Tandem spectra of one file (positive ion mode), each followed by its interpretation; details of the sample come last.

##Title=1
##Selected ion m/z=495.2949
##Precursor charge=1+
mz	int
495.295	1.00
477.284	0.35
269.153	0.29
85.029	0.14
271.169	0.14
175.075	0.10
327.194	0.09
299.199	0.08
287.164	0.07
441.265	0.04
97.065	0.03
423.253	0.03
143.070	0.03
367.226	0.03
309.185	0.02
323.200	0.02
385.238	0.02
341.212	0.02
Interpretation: Mass differences fit H2O to 477.284. Low-mass fragments fit 143.070 C7H11O3+, 97.065 C6H9O+, 85.029 C4H5O2+. No formula scored well. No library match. Elutes at 7.7 min.

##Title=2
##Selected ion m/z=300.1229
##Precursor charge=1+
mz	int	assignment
147.044	1.00	C9H7O2+
282.112	0.29	C17H16NO3+
283.174	0.25
89.060	0.14
133.086	0.09
276.896	0.04
253.880	0.04
282.156	0.03
177.112	0.03
145.064	0.02
70.086	0.02
133.902	0.02
63.083	0.02
116.856	0.02
Interpretation: Likely N-trans-p-coumaroyloctopamine, O=C(C=Cc1ccc(O)cc1)NCC(O)c1ccc(O)cc1 or a close isomer (C17H17NO4, [M+H]+). (p = 0.77). Elutes at 6.7 min.
Candidates for C17H17NO4 [M+H]+, with the chance of each: N-trans-p-coumaroyloctopamine, O=C(C=Cc1ccc(O)cc1)NCC(O)c1ccc(O)cc1 (26%) | none of these (74%)

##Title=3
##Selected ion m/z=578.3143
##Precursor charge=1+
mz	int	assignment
267.174	1.00	C19H23O+
578.314	0.72	precursor
122.027	0.30	C3H8NO2S+
560.302	0.29	C31H46NO6S+
388.194	0.15	C22H30NO3S+
504.278	0.09	C28H42NO5S+
178.053	0.09	C6H12NO3S+
171.081	0.05	C12H11O+
347.236	0.04	C25H31O+
249.163	0.04
97.002	0.04
421.275	0.03
160.043	0.03
403.264	0.03
155.086	0.03
383.256	0.02
135.080	0.02
239.179	0.02
Interpretation: Ion C31H48NO7S+, likely [M+H]+ of C31H47NO7S; structure open. Class: Steroids and steroid derivatives. (p = 0.74). Elutes at 7.5 min.

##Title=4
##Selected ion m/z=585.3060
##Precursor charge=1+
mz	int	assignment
395.185	1.00	C24H27O5+
413.195	0.99	C24H29O6+
585.306	0.14	precursor
567.296	0.11	C33H43O8+
123.080	0.07	C8H11O+
265.158	0.06	C19H21O+
549.280	0.06
377.174	0.06	C24H25O4+
97.002	0.05
125.096	0.05	C8H13O+
537.284	0.05	C32H41O7+
291.172	0.04
367.191	0.04	C23H27O4+
494.890	0.04
383.386	0.03
155.106	0.03
104.980	0.03
67.012	0.03
Interpretation: Tentative composition C33H45O9+. (p = 0.87). Elutes at 6.8 min.

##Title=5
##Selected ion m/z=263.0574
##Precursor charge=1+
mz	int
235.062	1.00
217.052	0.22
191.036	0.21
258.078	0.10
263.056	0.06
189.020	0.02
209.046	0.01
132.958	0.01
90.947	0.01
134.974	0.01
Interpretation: Mass differences fit CO to 235.062, CH2O2 to 217.052. No formula scored well. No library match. Elutes at 7.7 min.

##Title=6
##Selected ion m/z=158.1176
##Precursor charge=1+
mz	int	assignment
158.117	1.00	precursor
84.081	0.94	C5H10N+
125.003	0.11
106.992	0.04
117.960	0.02
98.060	0.02
128.951	0.01
116.071	0.01
146.961	0.01
140.070	0.01
112.112	0.01
135.945	0.01
55.935	0.01
135.970	0.01
112.076	0.01
Interpretation: Ion C8H16NO2+, likely [M+H]+ of C8H15NO2; structure open. A better scan would help confirm this. (p = 0.81). Elutes at 1.3 min.

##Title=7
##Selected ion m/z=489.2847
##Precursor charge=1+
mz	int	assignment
281.153	1.00	C19H21O2+
299.164	0.52	C19H23O3+
263.142	0.10	C19H19O+
253.158	0.04
187.075	0.04
123.080	0.03
163.112	0.03
131.085	0.03
133.101	0.03
317.174	0.02
335.200	0.02
145.101	0.02
265.158	0.02
453.262	0.02
217.160	0.02
92.033	0.01
50.081	0.01
Interpretation: Tentative composition C28H41O7+. Class: Steroids and steroid derivatives. (p = 0.90). Elutes at 6.5 min.
Candidates for C28H40O7 [M+H]+, with the chance of each: Viscosalactone B, CC1=C(CO)C(=O)OC(C(C)C2CCC3C4CC5OC56C(O)C(O)CC(=O)C6(C)C4CCC23C)C1 (7%) | 2,3-Didehydrosomnifericin, CC1=C(CO)C(=O)OC(C(C)C2CCC3C4CC(O)C5(O)C(O)C=CC(=O)C5(C)C4CCC23C)C1 (7%) | CC1=C(C)C(=O)OC(C(C)C2(O)CCC3C4CC(O)C5(O)C(O)C=CC(=O)C5(C)C4CCC32C)C1 (6%) | none of these (80%)

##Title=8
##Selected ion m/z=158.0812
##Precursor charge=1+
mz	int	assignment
98.060	1.00	C5H8NO+
158.081	0.89	precursor
125.003	0.26
106.992	0.07
140.070	0.07	C7H10NO2+
69.070	0.05	C5H9+
141.054	0.05	C7H9O3+
117.960	0.05
146.961	0.03
135.970	0.03
128.951	0.02
112.076	0.02
135.945	0.02
153.955	0.02
55.935	0.02
115.964	0.01
70.066	0.01
Interpretation: Ion C7H12NO3+, likely [M+H]+ of C7H11NO3; structure open. (p = 0.89). Elutes at 1.4 min.

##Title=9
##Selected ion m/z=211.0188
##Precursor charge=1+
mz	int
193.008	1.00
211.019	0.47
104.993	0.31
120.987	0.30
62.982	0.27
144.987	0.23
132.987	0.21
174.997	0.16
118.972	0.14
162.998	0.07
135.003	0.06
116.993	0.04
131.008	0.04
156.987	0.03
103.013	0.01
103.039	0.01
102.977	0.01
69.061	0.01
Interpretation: Mass differences fit H2O to 193.008, 2 H2O to 174.997. Candidate ion formulas, none certain: C6H12O4PS+, score 0.44. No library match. Elutes at 0.9 min.

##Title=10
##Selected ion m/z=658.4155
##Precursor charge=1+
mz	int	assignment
461.326	1.00	C28H45O5+
387.289	0.84	C25H39O3+
369.278	0.82
443.315	0.67
425.305	0.46
351.267	0.42
333.257	0.32	C25H33+
99.081	0.29	C6H11O+
407.292	0.26
198.097	0.19	C6H16NO6+
287.200	0.12	C19H27O2+
155.106	0.12	C9H15O2+
157.101	0.11	C12H13+
251.179	0.10	C19H23+
271.205	0.09	C19H27O+
211.147	0.09	C16H19+
145.086	0.09	C7H13O3+
269.190	0.09	C19H25O+
Interpretation: Ion C34H60NO11+, likely [M+NH4]+ of C34H56O11; structure open. (p = 0.79). Elutes at 7.9 min.

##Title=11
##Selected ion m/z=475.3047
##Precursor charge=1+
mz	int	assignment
285.184	1.00	C19H25O2+
267.174	0.98	C19H23O+
239.179	0.36	C18H23+
401.268	0.13	C25H37O4+
475.311	0.09
457.299	0.08
439.284	0.05	C28H39O4+
357.241	0.04
265.158	0.04
315.158	0.03
241.194	0.02
296.818	0.02
215.215	0.02
Interpretation: Tentative composition C28H43O6+. (p = 0.82). Elutes at 8.3 min.

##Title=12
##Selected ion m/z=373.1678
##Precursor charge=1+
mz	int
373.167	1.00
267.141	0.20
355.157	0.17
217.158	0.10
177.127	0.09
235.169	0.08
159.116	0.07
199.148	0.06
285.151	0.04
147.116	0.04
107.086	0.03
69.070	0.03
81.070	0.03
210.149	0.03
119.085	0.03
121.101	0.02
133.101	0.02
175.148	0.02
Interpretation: Mass differences fit H2O to 355.157. Low-mass fragments fit 159.116 C12H15+, 147.116 C11H15+, 133.101 C10H13+, 119.085 C9H11+, 107.086 C8H11+, 81.070 C6H9+, 69.070 C5H9+. Candidate ion formulas, none certain: C18H29O6S+, score 0.27. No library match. Elutes at 6.7 min.

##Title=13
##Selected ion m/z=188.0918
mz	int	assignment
142.050	1.00	C6H8NO3+
188.092	0.62	precursor
128.071	0.37	C6H10NO2+
170.081	0.33	C8H12NO3+
142.086	0.26	C7H12NO2+
114.055	0.26	C5H8NO2+
84.045	0.15	C4H6NO+
170.045	0.08
142.122	0.03
124.075	0.03
146.081	0.02
152.070	0.02
170.118	0.02
98.060	0.01
124.113	0.01
160.060	0.01
68.050	0.01
Interpretation: Ion C8H14NO4+, likely [M+H]+ of C8H13NO4; structure open. (p = 0.81). Elutes at 1.3 min.

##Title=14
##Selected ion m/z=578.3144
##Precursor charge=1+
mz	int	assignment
267.174	1.00	C19H23O+
578.314	0.72	precursor
122.027	0.21	C3H8NO2S+
560.303	0.19	C31H46NO6S+
388.194	0.18	C22H30NO3S+
504.277	0.10	C28H42NO5S+
178.054	0.06	C6H12NO3S+
249.163	0.04
383.258	0.04
347.235	0.03
421.274	0.03
239.179	0.02
160.043	0.02
155.085	0.02
135.080	0.02
171.080	0.02
542.293	0.02
111.080	0.02
Interpretation: Ion C31H48NO7S+, likely [M+H]+ of C31H47NO7S; structure open. (p = 0.74). Elutes at 7.9 min.

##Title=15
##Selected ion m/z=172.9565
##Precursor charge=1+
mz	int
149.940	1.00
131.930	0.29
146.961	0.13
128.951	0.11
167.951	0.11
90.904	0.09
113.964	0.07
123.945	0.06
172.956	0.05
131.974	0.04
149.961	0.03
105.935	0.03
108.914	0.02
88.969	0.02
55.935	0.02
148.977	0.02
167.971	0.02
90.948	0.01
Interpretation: Likely inorganic or metal-containing ion. (p = 0.80). Elutes at 1.2 min.

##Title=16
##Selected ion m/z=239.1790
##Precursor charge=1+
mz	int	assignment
239.179	1.00	precursor
145.101	0.22	C11H13+
183.117	0.10	C14H15+
197.132	0.09	C15H17+
198.140	0.07	C15H18+•
157.101	0.04	C12H13+
210.140	0.02	C16H18+•
81.070	0.02	C6H9+
155.085	0.02	C12H11+
169.101	0.02	C13H13+
143.086	0.02	C11H11+
95.086	0.01	C7H11+
171.117	0.01	C13H15+
131.086	0.01	C10H11+
224.154	0.01
211.148	0.01	C16H19+
237.164	0.01
133.100	0.01	C10H13+
Interpretation: Tentative composition C18H23+. The call may need more than this one scan. (p = 0.76). Elutes at 7.4 min.

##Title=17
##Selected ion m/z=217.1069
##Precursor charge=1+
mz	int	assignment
217.107	1.00	precursor
173.081	0.72	C8H13O4+
155.070	0.54	C8H11O3+
111.044	0.28	C6H7O2+
129.055	0.13	C6H9O3+
89.060	0.12	C4H9O2+
199.096	0.09	C10H15O4+
101.060	0.06	C5H9O2+
100.039	0.05
175.087	0.04
83.050	0.02
85.065	0.02
147.065	0.02
83.086	0.02
72.045	0.01
111.080	0.01
127.075	0.01
157.101	0.01
Interpretation: Tentatively Lactone G (AA-DEG), O=C1CCCCC(=O)OCCOCCO1 (C10H16O5, [M+H]+). (p = 0.62). Elutes at 6.9 min.
Candidates for C10H16O5 [M+H]+, with the chance of each: Lactone G (AA-DEG), O=C1CCCCC(=O)OCCOCCO1 (62%) | none of these (38%)

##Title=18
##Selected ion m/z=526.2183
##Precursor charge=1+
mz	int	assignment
526.217	1.00	precursor
361.139	0.58	C18H21N2O6+
166.086	0.50	C9H12NO2+
494.191	0.46	C26H28N3O7+
329.113	0.36	C17H17N2O5+
341.113	0.23	C18H17N2O5+
508.206	0.16
138.091	0.14	C8H12NO+
301.117	0.12
313.118	0.07	C17H17N2O4+
466.198	0.07	C25H28N3O6+
110.097	0.05	C7H12N+
373.138	0.05
403.223	0.05
194.768	0.05
189.035	0.05	C2H9N2O8+
Interpretation: Ion C27H32N3O8+, likely [M+H]+ of C27H31N3O8; structure open. (p = 0.76). Elutes at 8.1 min.

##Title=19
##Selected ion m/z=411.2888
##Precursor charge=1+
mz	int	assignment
411.289	1.00	precursor
393.277	0.41
85.029	0.30	C4H5O2+
239.179	0.29	C18H23+
145.101	0.19	C11H13+
295.205	0.18	C21H27O+
241.194	0.13	C18H25+
171.116	0.11	C13H15+
197.132	0.10	C15H17+
375.268	0.09	C27H35O+
239.143	0.09	C17H19O+
147.117	0.09	C11H15+
185.132	0.09	C14H17+
107.086	0.09	C8H11+
323.238	0.08	C23H31O+
209.132	0.07	C16H17+
393.191	0.07
305.225	0.07	C23H29+
Interpretation: Ion formula C27H39O3+; adduct and structure open. Class: Steroids and steroid derivatives. (p = 0.95). Elutes at 7.5 min.
Candidates for C27H38O3 [M+H]+, with the chance of each: C=C1C(=CC=C2CCCC3(C)C(C(C)CC#CC(C)(C)O)=CCC23)CC(O)CC1O (16%) | C=C1C(=CC=C2CCCC3(C)C2CCC3C(C)C=CC(=O)C2CC2)CC(O)CC1O (6%) | none of these (78%)

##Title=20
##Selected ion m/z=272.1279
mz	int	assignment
105.034	1.00	C7H5O+
272.128	0.89	precursor
107.049	0.67	C7H7O+
133.065	0.34	C9H9O+
254.117	0.31	C16H16NO2+
255.101	0.14	C16H15O3+
150.091	0.12	C9H12NO+
122.060	0.04
Interpretation: Tentatively N-[(2S)-1-hydroxy-3-(4-hydroxyphenyl)propan-2-yl]benzamide, O=C(NC(CO)Cc1ccc(O)cc1)c1ccccc1 (C16H17NO3, [M+H]+). (p = 0.52). Elutes at 7.3 min.
Candidates for C16H17NO3 [M+H]+, with the chance of each: N-[(2S)-1-hydroxy-3-(4-hydroxyphenyl)propan-2-yl]benzamide, O=C(NC(CO)Cc1ccc(O)cc1)c1ccccc1 (52%) | none of these (48%)

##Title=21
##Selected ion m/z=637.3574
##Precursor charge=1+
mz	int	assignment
267.174	1.00	C19H23O+
285.184	0.76	C19H25O2+
401.268	0.35	C25H37O4+
239.179	0.25	C18H23+
357.242	0.10	C23H33O3+
127.039	0.10	C6H7O3+
173.044	0.08	C7H9O5+
343.226	0.07	C22H31O3+
143.070	0.04	C7H11O3+
429.298	0.04
191.055	0.04
475.306	0.04
619.345	0.03
109.028	0.03
583.325	0.03
637.356	0.02	precursor
601.335	0.02
457.293	0.02
Interpretation: Ion C34H53O11+, likely [M+H]+ of C34H52O11; structure open. (p = 0.84). Elutes at 7.4 min.

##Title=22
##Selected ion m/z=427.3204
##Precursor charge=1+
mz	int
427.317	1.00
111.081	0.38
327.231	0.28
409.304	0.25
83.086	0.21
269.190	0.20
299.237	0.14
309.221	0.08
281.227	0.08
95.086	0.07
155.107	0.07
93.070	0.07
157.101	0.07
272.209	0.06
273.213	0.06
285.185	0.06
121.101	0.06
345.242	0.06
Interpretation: Low-mass fragments fit 157.101 C12H13+, 155.107 C9H15O2+, 111.081 C7H11O+, 93.070 C7H9+, 83.086 C6H11+. No formula scored well. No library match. Elutes at 7.9 min.

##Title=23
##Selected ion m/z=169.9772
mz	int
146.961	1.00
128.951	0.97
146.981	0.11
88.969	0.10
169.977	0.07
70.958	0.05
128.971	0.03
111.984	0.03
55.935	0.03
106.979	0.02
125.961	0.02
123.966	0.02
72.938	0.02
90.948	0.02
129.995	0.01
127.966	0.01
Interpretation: Likely inorganic or metal-containing ion. (p = 0.80). Elutes at 0.5 min.

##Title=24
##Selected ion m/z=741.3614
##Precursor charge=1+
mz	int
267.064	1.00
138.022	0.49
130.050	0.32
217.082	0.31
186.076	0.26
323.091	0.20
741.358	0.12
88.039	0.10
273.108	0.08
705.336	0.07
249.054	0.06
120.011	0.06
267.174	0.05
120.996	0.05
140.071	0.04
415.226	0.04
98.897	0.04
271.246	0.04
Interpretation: Low-mass fragments fit 130.050 C5H8NO3+, 88.039 C3H6NO2+. No formula scored well. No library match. Elutes at 7.3 min.

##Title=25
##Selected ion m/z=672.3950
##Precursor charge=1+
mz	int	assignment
285.184	1.00	C19H25O2+
475.305	0.65	C28H43O6+
401.268	0.55	C25H37O4+
457.294	0.30
383.256	0.28
439.284	0.15
301.180	0.13	C19H25O3+
365.247	0.12	C25H33O2+
239.179	0.12	C18H23+
493.313	0.11
267.173	0.07	C19H23O+
347.236	0.07
421.272	0.07
447.236	0.05
242.970	0.04
460.049	0.04
431.276	0.04
51.047	0.03
Interpretation: Tentative composition C34H58NO12+. (p = 0.77). Elutes at 7.1 min.

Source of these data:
Species: Solanum capsicoides
Acquired on: Q Exactive Plus
Preparation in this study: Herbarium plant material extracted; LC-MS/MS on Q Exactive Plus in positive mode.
Method: positive mode, Q Exactive Plus
Material: herbarium plant specimen
Dataset: RFA Herbarium Solanum samples 2018
Tags: Solanum, Herbarium
MassIVE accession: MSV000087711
